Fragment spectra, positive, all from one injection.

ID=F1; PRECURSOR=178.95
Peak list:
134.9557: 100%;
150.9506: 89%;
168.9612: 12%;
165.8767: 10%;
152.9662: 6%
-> Reads as inorganic or metal-containing ion. Confidence 0.80. tR 4.4 min.

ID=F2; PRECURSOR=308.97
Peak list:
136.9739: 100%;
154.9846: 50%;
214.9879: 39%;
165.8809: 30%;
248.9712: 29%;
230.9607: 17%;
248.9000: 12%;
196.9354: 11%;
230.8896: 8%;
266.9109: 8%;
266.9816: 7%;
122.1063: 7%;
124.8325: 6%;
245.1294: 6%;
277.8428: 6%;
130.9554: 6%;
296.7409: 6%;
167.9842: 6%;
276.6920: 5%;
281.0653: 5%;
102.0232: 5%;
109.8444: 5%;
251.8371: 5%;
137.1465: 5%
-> Reads as inorganic or metal-containing ion. Confidence 0.80. tR 4.4 min.

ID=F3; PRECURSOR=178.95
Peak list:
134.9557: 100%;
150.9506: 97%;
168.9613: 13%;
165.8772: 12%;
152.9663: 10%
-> Reads as inorganic or metal-containing ion. Confidence 0.80. tR 4.5 min.

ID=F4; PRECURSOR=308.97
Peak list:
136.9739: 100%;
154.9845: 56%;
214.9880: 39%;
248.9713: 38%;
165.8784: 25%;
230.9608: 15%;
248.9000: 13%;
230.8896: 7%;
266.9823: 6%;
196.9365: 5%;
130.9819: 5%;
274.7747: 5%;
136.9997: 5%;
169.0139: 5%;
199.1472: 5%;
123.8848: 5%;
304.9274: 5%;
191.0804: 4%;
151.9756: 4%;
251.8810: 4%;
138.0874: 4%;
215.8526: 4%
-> Reads as inorganic or metal-containing ion. Confidence 0.80. tR 4.5 min.

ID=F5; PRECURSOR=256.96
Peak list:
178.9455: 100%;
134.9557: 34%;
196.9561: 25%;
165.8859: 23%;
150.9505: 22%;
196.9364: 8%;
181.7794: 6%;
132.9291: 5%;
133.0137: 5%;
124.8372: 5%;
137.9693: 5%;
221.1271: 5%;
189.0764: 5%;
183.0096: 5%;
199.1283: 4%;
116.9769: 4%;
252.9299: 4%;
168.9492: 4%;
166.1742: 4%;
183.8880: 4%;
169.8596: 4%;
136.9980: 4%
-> Reads as inorganic or metal-containing ion. Confidence 0.80. tR 4.7 min.

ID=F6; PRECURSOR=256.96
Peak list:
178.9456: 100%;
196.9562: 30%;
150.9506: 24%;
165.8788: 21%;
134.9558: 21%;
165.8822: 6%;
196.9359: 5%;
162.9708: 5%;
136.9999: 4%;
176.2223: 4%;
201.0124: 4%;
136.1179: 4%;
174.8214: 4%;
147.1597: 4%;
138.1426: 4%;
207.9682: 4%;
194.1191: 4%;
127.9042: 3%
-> Reads as inorganic or metal-containing ion. Confidence 0.80. tR 4.7 min.

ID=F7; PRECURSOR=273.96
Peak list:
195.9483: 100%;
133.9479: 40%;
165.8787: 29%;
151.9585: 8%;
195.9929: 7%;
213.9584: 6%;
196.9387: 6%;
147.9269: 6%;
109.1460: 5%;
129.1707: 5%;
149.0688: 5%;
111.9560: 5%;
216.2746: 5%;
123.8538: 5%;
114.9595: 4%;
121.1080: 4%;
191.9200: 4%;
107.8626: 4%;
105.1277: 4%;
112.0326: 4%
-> Reads as inorganic or metal-containing ion. Confidence 0.80. tR 5.0 min.

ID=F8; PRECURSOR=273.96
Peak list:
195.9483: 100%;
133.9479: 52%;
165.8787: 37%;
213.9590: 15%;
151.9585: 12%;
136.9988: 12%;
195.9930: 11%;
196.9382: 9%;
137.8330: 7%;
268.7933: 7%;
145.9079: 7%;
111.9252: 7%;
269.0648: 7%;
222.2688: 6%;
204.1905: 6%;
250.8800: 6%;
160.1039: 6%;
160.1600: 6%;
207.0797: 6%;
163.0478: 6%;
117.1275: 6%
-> Reads as inorganic or metal-containing ion. Confidence 0.65. tR 5.0 min.

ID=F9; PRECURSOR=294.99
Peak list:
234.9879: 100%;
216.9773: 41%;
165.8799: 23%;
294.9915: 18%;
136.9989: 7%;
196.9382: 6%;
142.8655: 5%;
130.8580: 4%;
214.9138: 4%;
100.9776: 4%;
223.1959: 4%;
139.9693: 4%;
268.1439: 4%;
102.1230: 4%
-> Reads as inorganic or metal-containing ion. Confidence 0.80. tR 5.0 min.

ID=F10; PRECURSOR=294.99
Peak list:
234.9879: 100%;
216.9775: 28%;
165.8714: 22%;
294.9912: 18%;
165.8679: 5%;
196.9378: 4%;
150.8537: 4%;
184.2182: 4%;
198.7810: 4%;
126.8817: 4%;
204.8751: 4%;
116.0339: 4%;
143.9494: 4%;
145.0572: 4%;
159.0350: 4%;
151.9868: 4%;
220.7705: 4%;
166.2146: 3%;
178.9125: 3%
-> Reads as inorganic or metal-containing ion. Confidence 0.80. tR 5.1 min.

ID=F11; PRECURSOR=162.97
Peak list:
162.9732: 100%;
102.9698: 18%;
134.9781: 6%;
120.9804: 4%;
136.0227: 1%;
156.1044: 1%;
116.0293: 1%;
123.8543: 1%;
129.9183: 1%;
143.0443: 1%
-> Reads as inorganic or metal-containing ion. Confidence 0.80. tR 7.0 min.

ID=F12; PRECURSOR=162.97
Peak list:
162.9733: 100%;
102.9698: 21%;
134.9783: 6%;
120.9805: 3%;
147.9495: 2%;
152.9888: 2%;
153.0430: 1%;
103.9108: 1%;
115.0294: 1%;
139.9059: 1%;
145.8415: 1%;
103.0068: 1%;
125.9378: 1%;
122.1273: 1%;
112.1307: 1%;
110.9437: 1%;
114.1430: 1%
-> Reads as inorganic or metal-containing ion. Confidence 0.80. tR 7.0 min.

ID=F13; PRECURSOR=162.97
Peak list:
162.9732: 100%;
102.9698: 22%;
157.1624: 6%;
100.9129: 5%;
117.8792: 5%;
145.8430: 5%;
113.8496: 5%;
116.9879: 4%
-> Reads as inorganic or metal-containing ion. Confidence 0.65. tR 10.2 min.

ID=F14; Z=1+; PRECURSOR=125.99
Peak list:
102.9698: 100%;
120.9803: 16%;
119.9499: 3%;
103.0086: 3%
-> Reads as inorganic or metal-containing ion. Confidence 0.65. tR 15.3 min.

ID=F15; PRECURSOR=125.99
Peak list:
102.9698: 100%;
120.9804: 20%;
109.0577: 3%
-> Reads as inorganic or metal-containing ion. Confidence 0.65. tR 15.4 min.

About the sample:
Organism: Paenibacillus larvae
Instrument: LTQ Orbitrap XL
Sample metadata: method: HCD fragmentation; strain: 04-309
Title: Extracts and Fractions from Paenibacillus larvae
Repository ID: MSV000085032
